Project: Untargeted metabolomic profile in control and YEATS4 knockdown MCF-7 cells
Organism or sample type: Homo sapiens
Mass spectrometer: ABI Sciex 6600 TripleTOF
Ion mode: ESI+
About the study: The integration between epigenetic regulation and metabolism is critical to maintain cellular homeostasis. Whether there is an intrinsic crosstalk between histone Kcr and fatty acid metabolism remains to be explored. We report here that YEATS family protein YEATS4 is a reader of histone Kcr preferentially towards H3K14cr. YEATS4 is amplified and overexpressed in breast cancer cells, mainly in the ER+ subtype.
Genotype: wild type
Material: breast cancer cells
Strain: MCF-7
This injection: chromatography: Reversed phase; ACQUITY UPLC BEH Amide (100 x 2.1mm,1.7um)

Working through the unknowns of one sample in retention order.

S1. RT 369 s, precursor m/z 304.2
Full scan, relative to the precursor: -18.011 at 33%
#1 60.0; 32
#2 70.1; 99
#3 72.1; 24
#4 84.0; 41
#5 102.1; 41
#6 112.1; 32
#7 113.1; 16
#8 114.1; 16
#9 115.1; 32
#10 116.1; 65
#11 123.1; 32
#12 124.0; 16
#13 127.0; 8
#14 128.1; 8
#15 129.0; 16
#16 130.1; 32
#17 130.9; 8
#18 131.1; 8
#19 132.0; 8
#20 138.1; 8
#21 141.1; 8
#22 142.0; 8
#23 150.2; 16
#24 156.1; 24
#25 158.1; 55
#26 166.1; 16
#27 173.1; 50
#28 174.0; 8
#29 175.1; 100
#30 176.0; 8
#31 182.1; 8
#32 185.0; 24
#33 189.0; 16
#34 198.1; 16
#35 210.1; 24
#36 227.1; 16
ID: Tentative composition C14H26NO6+. The call may need more than this one scan.

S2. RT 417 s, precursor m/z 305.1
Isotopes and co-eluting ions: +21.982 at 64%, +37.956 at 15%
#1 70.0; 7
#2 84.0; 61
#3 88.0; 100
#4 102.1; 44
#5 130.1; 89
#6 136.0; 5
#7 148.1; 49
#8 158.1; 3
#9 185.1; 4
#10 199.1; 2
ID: Likely formula C10H16N4O7 ([M+H]+, ion C10H17N4O7+). Estimated probability 0.78.

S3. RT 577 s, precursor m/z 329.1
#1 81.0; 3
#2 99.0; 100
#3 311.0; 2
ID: Reads as inorganic or metal-containing ion. This scan alone may not settle the call. Estimated probability 0.72.
